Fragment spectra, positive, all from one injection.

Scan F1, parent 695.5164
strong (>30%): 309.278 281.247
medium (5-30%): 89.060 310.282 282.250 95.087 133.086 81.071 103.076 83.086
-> By mass alone: 95.087 C7H11+, 89.060 C4H9O2+, 83.086 C6H11+. Often a marker: 89.060 (polyethylene glycol unit); isomers are possible. RT = 10.9 min

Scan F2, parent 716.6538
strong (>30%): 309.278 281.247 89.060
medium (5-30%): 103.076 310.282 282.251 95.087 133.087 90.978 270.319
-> By mass alone: 95.087 C7H11+, 89.060 C4H9O2+. Often a marker: 89.060 (polyethylene glycol unit); isomers are possible. RT = 10.8 min

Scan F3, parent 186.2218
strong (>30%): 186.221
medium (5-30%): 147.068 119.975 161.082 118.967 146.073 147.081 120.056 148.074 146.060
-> Best ion formula, uncertain: C12H28N+. May be an in-source fragment. RT = 10.7 min

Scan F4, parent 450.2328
strong (>30%): 155.070 433.206 [C20H33O10+ (NH3 lost)]
medium (5-30%): 434.210 173.081 217.107 [C10H17O5+] 111.044 [C6H7O2+] 156.074 389.180 [C18H29O9+ (C2H7NO lost)]
weak (<5%): 83.050 [C5H7O+]
-> [M+NH4]+ of C20H32O10, probably 1,4,7,14,17,20-hexaoxacyclohexacosane-8,13,21,26-tetrone, O=C1CCCCC(=O)OCCOCCOC(=O)CCCCC(=O)OCCOCCO1. Likely class: Carboxylic acids and derivatives. RT = 10.8 min.
Structure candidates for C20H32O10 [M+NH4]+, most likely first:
  1,4,7,14,17,20-hexaoxacyclohexacosane-8,13,21,26-tetrone, O=C1CCCCC(=O)OCCOCCOC(=O)CCCCC(=O)OCCOCCO1 (0.74)
  something else (0.26)

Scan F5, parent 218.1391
strong (>30%): 218.139 [precursor] 155.070 173.083 136.087 137.082 [C5H13O4+ (C5H7N lost)] 172.133 [C9H18NO2+ (CH2O2 lost)] 110.071 111.044 [C6H7O2+] 177.113 [C8H17O4+ (C2H3N lost)] 176.095
-> Best ion formula, uncertain: C10H20NO4+. RT = 10.7 min

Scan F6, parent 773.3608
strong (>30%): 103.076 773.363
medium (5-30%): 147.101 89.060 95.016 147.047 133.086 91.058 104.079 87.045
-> By mass alone: 89.060 C4H9O2+, 87.045 C4H7O2+. RT = 9.3 min

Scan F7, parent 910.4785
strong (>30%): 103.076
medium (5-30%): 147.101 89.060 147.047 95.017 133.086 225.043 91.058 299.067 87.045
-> By mass alone: 89.060 C4H9O2+, 87.045 C4H7O2+. RT = 10.6 min

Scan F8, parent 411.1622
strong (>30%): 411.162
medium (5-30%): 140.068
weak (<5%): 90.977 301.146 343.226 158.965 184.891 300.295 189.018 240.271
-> Best ion formula, uncertain: C18H28NaO9+. This ion alone may not settle the call. RT = 10.8 min

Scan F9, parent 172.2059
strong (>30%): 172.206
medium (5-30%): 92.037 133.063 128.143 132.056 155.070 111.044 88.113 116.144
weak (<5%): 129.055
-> Best ion formula, uncertain: C11H26N+. The call may need more than this one scan. RT = 10.4 min

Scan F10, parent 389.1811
strong (>30%): 155.070 149.023 [C8H5O3+] 389.180 [precursor] 173.081
medium (5-30%): 111.044 [C6H7O2+] 217.107 [C10H17O5+] 156.074 83.050 [C5H7O+] 129.055 [C6H9O3+] 167.034 [C8H7O4+]
-> [M+H]+ of C18H28O9; best candidate, uncertain: 1,4,7,14,17-pentaoxacyclotricosane-8,13,18,23-tetrone, O=C1CCCCC(=O)OCCOC(=O)CCCCC(=O)OCCOCCO1. RT = 10.5 min.
Structure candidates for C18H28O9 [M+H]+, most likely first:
  1,4,7,14,17-pentaoxacyclotricosane-8,13,18,23-tetrone, O=C1CCCCC(=O)OCCOC(=O)CCCCC(=O)OCCOCCO1 (0.65)
  something else (0.35)

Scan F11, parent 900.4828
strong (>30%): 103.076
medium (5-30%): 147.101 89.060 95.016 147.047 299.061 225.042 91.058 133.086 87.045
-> By mass alone: 89.060 C4H9O2+, 87.045 C4H7O2+. RT = 10.2 min

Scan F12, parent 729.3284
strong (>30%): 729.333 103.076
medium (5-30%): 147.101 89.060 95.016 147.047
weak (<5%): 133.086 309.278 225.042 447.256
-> By mass alone: 89.060 C4H9O2+. Often a marker: 89.060 (polyethylene glycol unit); isomers are possible. RT = 9.3 min

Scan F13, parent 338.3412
strong (>30%): 338.341 [precursor] 83.086 [C6H11+] 97.102 [C7H13+]
medium (5-30%): 95.086 [C7H11+] 100.076 [C5H10NO+] 321.315 [C22H41O+ (NH3 lost)] 81.070 [C6H9+] 135.117 [C10H15+] 303.304 [C22H39+ (H2O + NH3 lost)] 109.101 [C8H13+]
-> Ion C22H44NO+, likely [M+H]+ of C22H43NO; structure open. Likely class: Fatty Acyls. RT = 9.2 min

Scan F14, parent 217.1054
strong (>30%): 155.070 173.081 111.044 [C6H7O2+]
medium (5-30%): 129.055 [C6H9O3+ (C4H8O2 lost)] 175.098 [C8H15O4+ (C2H2O lost)] 134.071 83.050 [C5H7O+] 176.095 110.072 156.076
-> [M+H]+ of C10H16O5; best candidate, uncertain: Lactone G (AA-DEG), O=C1CCCCC(=O)OCCOCCO1. RT = 10.2 min.
Structure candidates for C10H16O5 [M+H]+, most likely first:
  Lactone G (AA-DEG), O=C1CCCCC(=O)OCCOCCO1 (0.59)
  something else (0.41)

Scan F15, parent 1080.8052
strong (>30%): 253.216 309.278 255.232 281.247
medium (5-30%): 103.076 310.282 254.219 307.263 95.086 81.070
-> Unassigned. RT = 10.5 min

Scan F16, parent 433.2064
strong (>30%): 155.070 433.206 [precursor]
medium (5-30%): 173.081 217.107 [C10H17O5+] 111.044 [C6H7O2+] 156.073 389.180 [C18H29O9+ (C2H4O lost)] 83.050 [C5H7O+] 129.055 [C6H9O3+]
weak (<5%): 127.075 [C7H11O2+]
-> [M+H]+ of C20H32O10; best candidate, uncertain: 1,4,7,14,17,20-hexaoxacyclohexacosane-8,13,21,26-tetrone, O=C1CCCCC(=O)OCCOCCOC(=O)CCCCC(=O)OCCOCCO1. Likely class: Carboxylic acids and derivatives. RT = 9.8 min.
Structure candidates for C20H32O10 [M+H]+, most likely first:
  1,4,7,14,17,20-hexaoxacyclohexacosane-8,13,21,26-tetrone, O=C1CCCCC(=O)OCCOCCOC(=O)CCCCC(=O)OCCOCCO1 (0.67)
  something else (0.33)

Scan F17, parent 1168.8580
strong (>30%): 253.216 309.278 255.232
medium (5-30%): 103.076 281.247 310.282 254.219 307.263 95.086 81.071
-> No annotation. RT = 10.4 min

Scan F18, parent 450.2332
strong (>30%): 155.070 433.207 [C20H33O10+ (NH3 lost)]
medium (5-30%): 434.210 173.081 217.107 [C10H17O5+] 111.044 [C6H7O2+] 389.180 [C18H29O9+ (C2H7NO lost)] 156.074
weak (<5%): 83.050 [C5H7O+]
-> [M+NH4]+ of C20H32O10, probably 1,4,7,14,17,20-hexaoxacyclohexacosane-8,13,21,26-tetrone, O=C1CCCCC(=O)OCCOCCOC(=O)CCCCC(=O)OCCOCCO1. Likely class: Carboxylic acids and derivatives. RT = 9.3 min.
Structure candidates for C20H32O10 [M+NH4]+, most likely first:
  1,4,7,14,17,20-hexaoxacyclohexacosane-8,13,21,26-tetrone, O=C1CCCCC(=O)OCCOCCOC(=O)CCCCC(=O)OCCOCCO1 (0.74)
  something else (0.26)

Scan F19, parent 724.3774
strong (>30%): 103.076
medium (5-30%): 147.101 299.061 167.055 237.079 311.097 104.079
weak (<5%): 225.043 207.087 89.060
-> Candidate ion formulas, none certain: C30H62NO16S+ 0.17. RT = 9.3 min

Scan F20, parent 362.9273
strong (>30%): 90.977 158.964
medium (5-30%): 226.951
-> Reads as salt cluster ion (C2H9O10SNa6+). RT = 10.8 min

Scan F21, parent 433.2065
strong (>30%): 155.070
medium (5-30%): 433.206 [precursor] 173.081 111.044 [C6H7O2+] 217.107 [C10H17O5+] 156.073 83.050 [C5H7O+] 389.180 [C18H29O9+ (C2H4O lost)] 127.075 [C7H11O2+]
weak (<5%): 129.055 [C6H9O3+]
-> [M+H]+ of C20H32O10; best candidate, uncertain: 1,4,7,14,17,20-hexaoxacyclohexacosane-8,13,21,26-tetrone, O=C1CCCCC(=O)OCCOCCOC(=O)CCCCC(=O)OCCOCCO1. Likely class: Carboxylic acids and derivatives. RT = 10.7 min.
Structure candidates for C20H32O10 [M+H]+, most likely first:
  1,4,7,14,17,20-hexaoxacyclohexacosane-8,13,21,26-tetrone, O=C1CCCCC(=O)OCCOCCOC(=O)CCCCC(=O)OCCOCCO1 (0.67)
  something else (0.33)

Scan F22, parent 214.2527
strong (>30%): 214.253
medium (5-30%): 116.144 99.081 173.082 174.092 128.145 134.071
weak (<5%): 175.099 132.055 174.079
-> Best ion formula, uncertain: C14H32N+. A better scan would help confirm this. RT = 10.8 min

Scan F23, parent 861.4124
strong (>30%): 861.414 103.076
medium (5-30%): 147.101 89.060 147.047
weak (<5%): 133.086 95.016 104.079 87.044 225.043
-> By mass alone: 89.060 C4H9O2+, 87.044 C4H7O2+. RT = 9.2 min

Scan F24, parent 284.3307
strong (>30%): 284.331 [precursor]
medium (5-30%): 186.221 [C12H28N+ (C7H14 lost)]
weak (<5%): 233.900 187.228 261.895 99.082 238.882 116.974 102.129 [C6H16N+] 110.073
-> Best ion formula, uncertain: C19H42N+. A better scan would help confirm this. RT = 10.7 min

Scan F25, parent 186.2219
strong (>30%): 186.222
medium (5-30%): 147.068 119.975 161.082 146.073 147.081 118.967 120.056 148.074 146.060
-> Best ion formula, uncertain: C12H28N+. May be an in-source fragment. RT = 10.2 min

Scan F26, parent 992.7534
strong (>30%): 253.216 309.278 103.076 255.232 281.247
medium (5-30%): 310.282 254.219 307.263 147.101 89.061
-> By mass alone: 89.061 C4H9O2+. RT = 10.6 min

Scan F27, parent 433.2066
strong (>30%): 155.070
medium (5-30%): 433.206 [precursor] 173.081 217.107 [C10H17O5+] 111.044 [C6H7O2+] 156.073 389.180 [C18H29O9+ (C2H4O lost)] 83.050 [C5H7O+] 129.055 [C6H9O3+]
weak (<5%): 127.075 [C7H11O2+]
-> [M+H]+ of C20H32O10; best candidate, uncertain: 1,4,7,14,17,20-hexaoxacyclohexacosane-8,13,21,26-tetrone, O=C1CCCCC(=O)OCCOCCOC(=O)CCCCC(=O)OCCOCCO1. Likely class: Carboxylic acids and derivatives. RT = 9.3 min.
Structure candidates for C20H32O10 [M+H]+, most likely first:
  1,4,7,14,17,20-hexaoxacyclohexacosane-8,13,21,26-tetrone, O=C1CCCCC(=O)OCCOCCOC(=O)CCCCC(=O)OCCOCCO1 (0.67)
  something else (0.33)

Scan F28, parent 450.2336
strong (>30%): 155.070 433.206 [C20H33O10+ (NH3 lost)]
medium (5-30%): 434.210 173.081 217.107 [C10H17O5+] 156.073 111.044 [C6H7O2+] 389.180 [C18H29O9+ (C2H7NO lost)]
weak (<5%): 83.050 [C5H7O+] 129.055 [C6H9O3+]
-> [M+NH4]+ of C20H32O10, probably 1,4,7,14,17,20-hexaoxacyclohexacosane-8,13,21,26-tetrone, O=C1CCCCC(=O)OCCOCCOC(=O)CCCCC(=O)OCCOCCO1. Likely class: Carboxylic acids and derivatives. RT = 9.9 min.
Structure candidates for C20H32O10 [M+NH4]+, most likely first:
  1,4,7,14,17,20-hexaoxacyclohexacosane-8,13,21,26-tetrone, O=C1CCCCC(=O)OCCOCCOC(=O)CCCCC(=O)OCCOCCO1 (0.74)
  something else (0.26)

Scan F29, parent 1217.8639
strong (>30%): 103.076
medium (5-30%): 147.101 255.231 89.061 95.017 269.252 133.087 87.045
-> By mass alone: 89.061 C4H9O2+, 87.045 C4H7O2+. RT = 10.4 min

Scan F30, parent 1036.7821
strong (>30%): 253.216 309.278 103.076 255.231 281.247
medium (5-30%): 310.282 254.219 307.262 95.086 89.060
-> By mass alone: 89.060 C4H9O2+. RT = 10.5 min

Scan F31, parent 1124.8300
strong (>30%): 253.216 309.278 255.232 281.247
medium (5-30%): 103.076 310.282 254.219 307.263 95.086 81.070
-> No confident match or formula. RT = 10.4 min

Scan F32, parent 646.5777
strong (>30%): 309.279 [C20H37O2+] 103.076 [C5H11O2+] 200.237 [C13H30N+] 269.247 [C17H33O2+] 147.119 [C11H15+]
medium (5-30%): 291.119 441.300 89.061 281.249 [C18H33O2+] 347.180
-> Best ion formula, uncertain: C41H76NO4+. A better scan would help confirm this. RT = 10.6 min

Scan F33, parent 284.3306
strong (>30%): 284.331 [precursor]
medium (5-30%): 186.221 [C12H28N+ (C7H14 lost)]
weak (<5%): 233.900 187.225 261.899 99.082 102.129 [C6H16N+] 116.974 238.882 172.208 [C11H26N+]
-> Best ion formula, uncertain: C19H42N+. A better scan would help confirm this. RT = 10.2 min

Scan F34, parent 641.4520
strong (>30%): 359.204 103.076 [C5H11O2+]
medium (5-30%): 360.207 309.278 89.060 147.101 [C7H15O3+] 147.047 133.086
weak (<5%): 95.016 359.161
-> Best ion formula, uncertain: C34H66NaO9+. RT = 9.3 min

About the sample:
Organism: Homo sapiens
Instrument: Q Exactive
Preparation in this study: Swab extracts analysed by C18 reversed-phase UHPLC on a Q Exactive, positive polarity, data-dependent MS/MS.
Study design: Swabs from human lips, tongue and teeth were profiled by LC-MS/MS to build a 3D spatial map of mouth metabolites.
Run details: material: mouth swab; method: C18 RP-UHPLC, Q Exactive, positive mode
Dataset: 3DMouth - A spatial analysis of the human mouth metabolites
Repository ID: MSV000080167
